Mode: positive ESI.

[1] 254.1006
82.9509: I = 9, 86.0609: I = 14 "C4H8NO+", 87.0021: I = 10, 87.0453: I = 80 "C4H7O2+", 88.0479: I = 14, 92.0478: I = 8 "C4H7NNa+", 99.0454: I = 13 "C5H7O2+", 101.0605: I = 14 "C5H9O2+", 102.9649: I = 9, 108.0796: I = 8, 112.0750: I = 17, 116.9706: I = 10, 119.0818: I = 8, 125.9860: I = 10, 172.0970: I = 100 "C8H14NO3+ (C2H3NaO2 lost)", 173.1014: I = 12, 184.0759: I = 8, 214.1251: I = 9
ID: Ion formula probably C10H17NNaO5+. A better scan would help confirm this. Confidence 0.79. Elutes at 10.8 min.

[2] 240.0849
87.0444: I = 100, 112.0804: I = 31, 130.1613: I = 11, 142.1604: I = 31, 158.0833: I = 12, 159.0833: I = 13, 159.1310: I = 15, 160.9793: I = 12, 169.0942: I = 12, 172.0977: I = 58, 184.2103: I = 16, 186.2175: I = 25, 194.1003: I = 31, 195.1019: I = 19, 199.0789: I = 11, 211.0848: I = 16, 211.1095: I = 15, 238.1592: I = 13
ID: Ion formula probably C9H15NNaO5+. Another ion of the same compound would help confirm this. Much of the strong signal is not assigned to this ion. Elutes at 12.1 min.

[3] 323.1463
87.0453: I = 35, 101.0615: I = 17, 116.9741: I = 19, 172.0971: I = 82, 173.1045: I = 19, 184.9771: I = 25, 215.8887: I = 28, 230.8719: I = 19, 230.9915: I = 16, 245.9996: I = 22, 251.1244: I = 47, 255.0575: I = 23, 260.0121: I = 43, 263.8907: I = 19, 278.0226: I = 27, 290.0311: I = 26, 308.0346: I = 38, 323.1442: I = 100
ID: Small ions: 101.0615 C5H9O2+, 87.0453 C4H7O2+. Formula: undetermined. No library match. Elutes at 12.2 min.

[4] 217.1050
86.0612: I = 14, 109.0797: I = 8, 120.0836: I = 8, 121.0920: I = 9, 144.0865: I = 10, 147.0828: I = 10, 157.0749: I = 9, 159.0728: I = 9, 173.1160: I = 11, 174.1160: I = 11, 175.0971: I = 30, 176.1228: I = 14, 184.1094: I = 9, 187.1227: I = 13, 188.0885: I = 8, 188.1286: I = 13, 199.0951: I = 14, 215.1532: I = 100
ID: Precursor loses H2O to 199.0951, CO2 to 173.1160. Small ions: 86.0612 C4H8NO+. Formula: undetermined. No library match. Elutes at 14.0 min.

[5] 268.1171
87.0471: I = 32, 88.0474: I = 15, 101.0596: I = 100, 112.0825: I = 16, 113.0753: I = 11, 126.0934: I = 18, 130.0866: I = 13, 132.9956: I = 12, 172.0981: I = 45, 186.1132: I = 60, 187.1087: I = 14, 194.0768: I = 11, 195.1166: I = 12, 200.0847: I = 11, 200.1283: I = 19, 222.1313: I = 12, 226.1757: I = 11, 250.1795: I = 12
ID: Candidate ion formulas, none certain: C13H18NO5+ (44% of fragment height). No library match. Elutes at 13.5 min.

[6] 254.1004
84.0461: I = 11 "C4H6NO+", 86.0718: I = 9, 87.0447: I = 100 "C4H7O2+", 99.8898: I = 12, 100.0778: I = 12, 101.0581: I = 27 "C5H9O2+", 105.0711: I = 9 "C8H9+", 112.0752: I = 26, 116.9740: I = 12, 117.9672: I = 9, 159.0229: I = 11, 168.1106: I = 10, 172.0975: I = 93 "C8H14NO3+ (C2H3NaO2 lost)", 173.1016: I = 8, 176.1926: I = 9, 177.1622: I = 8, 186.1121: I = 16, 195.0836: I = 11
ID: C10H17NNaO5+; most likely C10H17NO5 as [M+Na]+. No structure assigned. A better scan would help confirm this. Confidence 0.75. Elutes at 12.4 min.
Chance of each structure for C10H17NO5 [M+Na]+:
  2-[acetyl(2-acetyloxyethyl)amino]ethyl acetate, CC(=O)OCCN(CCOC(C)=O)C(C)=O, p=37%
  not listed, p=63%

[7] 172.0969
85.9922: I = 6, 87.0443: I = 100 "C4H7O2+ (C4H7NO lost)", 93.0627: I = 9, 99.0666: I = 7, 100.0782: I = 6, 112.0750: I = 16 "C6H10NO+ (C2H4O2 lost)", 126.0946: I = 8, 143.0677: I = 7, 158.0761: I = 7
ID: Composition C8H14NO3+; not identified further. A better scan would help confirm this. Confidence 0.96. Elutes at 11.9 min.

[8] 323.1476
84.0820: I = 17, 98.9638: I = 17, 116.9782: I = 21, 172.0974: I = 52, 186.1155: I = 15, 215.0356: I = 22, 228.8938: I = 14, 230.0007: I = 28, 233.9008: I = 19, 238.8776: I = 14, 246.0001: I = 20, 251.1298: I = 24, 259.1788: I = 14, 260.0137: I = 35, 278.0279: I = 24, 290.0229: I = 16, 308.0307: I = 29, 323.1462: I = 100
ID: Small ions: 84.0820 C5H10N+. Commonly read as 84.0820 (lysine or pipecolate immonium), though other structures fit. Formula: undetermined. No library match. Elutes at 12.8 min.

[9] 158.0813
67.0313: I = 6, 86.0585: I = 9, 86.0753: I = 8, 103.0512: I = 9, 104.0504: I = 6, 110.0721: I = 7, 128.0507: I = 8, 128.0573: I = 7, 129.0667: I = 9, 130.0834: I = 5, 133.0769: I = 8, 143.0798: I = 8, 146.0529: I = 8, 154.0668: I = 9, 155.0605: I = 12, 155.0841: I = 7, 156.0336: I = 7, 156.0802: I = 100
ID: Composition C7H12NO3+; not identified further. A better scan would help confirm this. Much of the strong signal is not assigned to this ion. Elutes at 11.8 min.

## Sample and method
Source given for the study: environmental samples
MS platform: maXis
Preparation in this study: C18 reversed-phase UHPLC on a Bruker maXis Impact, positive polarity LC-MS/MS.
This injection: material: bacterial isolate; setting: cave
Title: Cave Bacteria Metabolic Profiling
Repository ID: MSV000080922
